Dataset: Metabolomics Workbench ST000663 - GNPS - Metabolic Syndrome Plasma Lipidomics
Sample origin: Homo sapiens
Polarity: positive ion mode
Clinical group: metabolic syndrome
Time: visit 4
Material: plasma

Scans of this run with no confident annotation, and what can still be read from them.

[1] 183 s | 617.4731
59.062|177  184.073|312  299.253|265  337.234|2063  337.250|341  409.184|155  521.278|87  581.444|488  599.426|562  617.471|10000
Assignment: Tentative composition C36H66NaO6+.

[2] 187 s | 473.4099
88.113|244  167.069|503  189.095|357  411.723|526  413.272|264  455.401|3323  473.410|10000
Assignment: Neutral losses: H2O to 455.401. Tentative composition C30H53N2O2+. Confidence 0.76.

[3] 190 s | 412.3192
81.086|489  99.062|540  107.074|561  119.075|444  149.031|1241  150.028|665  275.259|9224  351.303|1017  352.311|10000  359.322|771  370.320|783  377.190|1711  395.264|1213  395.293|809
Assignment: Ranked ion formulas (unconfirmed): C22H42N3O4+, score 0.20.

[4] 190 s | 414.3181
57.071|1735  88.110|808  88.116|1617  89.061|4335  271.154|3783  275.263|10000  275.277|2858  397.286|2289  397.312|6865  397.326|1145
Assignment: Fragments with one fitting formula: 89.061 C4H9O2+, 57.071 C4H9+. Possible markers: 89.061 (polyethylene glycol unit).

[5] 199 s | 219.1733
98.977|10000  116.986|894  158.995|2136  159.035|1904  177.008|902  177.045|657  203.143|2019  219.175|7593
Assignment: Tentative composition C15H23O+. The call may need more than this one scan. Some main peaks are unassigned, so the spectrum may be mixed.

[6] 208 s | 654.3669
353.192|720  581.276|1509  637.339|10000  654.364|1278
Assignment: Neutral losses: NH3 to 637.339. Ranked ion formulas (unconfirmed): C34H56NO9S+, score 0.23; C37H52NO9+, score 0.10.

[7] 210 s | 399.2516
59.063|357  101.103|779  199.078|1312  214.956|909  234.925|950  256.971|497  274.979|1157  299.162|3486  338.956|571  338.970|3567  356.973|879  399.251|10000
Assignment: Tentative composition C18H40O7P+.

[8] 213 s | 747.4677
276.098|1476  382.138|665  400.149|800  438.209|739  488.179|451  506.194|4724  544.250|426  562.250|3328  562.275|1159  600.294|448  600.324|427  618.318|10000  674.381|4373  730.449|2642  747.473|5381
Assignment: Ranked ion formulas (unconfirmed): C48H63N2O5+, score 0.10.

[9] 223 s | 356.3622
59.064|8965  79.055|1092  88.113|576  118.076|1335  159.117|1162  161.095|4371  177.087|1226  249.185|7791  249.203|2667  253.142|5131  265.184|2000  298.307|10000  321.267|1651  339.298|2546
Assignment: Fragments with one fitting formula: 88.113 C5H14N+, 79.055 C6H7+.

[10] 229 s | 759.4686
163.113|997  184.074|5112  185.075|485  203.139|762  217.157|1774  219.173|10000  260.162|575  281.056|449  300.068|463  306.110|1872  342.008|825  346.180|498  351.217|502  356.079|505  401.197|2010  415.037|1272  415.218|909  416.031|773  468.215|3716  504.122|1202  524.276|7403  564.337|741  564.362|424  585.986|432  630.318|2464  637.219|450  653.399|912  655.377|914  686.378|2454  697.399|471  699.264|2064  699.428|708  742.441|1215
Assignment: Neutral losses: NH3 to 742.441. Fragments with one fitting formula: 163.113 C11H15O+. Ranked ion formulas (unconfirmed): C44H63N4O7+, score 0.09.

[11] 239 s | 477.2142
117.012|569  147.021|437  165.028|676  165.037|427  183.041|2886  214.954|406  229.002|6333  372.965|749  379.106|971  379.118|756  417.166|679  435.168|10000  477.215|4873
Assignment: Neutral losses: C3H6 to 435.168. Tentative composition C22H39O7P2+. Confidence 0.74.

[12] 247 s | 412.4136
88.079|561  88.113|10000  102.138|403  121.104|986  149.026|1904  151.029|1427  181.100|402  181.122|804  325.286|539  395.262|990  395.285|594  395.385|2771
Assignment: Fragments with one fitting formula: 88.113 C5H14N+. Ranked ion formulas (unconfirmed): C26H54NO2+, score 0.69. The first would be C26H53NO2 as [M+H]+.

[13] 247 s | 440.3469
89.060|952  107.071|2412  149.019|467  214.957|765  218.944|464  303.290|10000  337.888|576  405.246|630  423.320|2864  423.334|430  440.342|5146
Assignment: Neutral losses: NH3 to 423.320. Fragments with one fitting formula: 107.071 C4H11O3+, 89.060 C4H9O2+. Ranked ion formulas (unconfirmed): C24H46N3O4+, score 0.92. The first would be C24H45N3O4 as [M+H]+.

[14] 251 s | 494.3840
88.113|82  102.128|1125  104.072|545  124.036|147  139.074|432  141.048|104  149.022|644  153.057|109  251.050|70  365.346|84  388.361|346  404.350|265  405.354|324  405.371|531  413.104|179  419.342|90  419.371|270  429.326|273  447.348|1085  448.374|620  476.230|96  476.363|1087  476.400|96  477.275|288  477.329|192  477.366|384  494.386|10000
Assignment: Tentative composition C29H52NO5+. This scan alone may not settle the call.

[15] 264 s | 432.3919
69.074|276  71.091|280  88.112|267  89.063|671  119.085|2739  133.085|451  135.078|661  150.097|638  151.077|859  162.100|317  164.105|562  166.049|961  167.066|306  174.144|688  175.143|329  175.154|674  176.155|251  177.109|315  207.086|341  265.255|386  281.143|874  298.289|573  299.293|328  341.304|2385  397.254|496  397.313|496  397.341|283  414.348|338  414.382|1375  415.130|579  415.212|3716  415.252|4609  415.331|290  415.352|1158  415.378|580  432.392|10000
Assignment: Neutral losses: H2O to 414.382. Fragments with one fitting formula: 119.085 C9H11+, 88.112 C5H14N+.
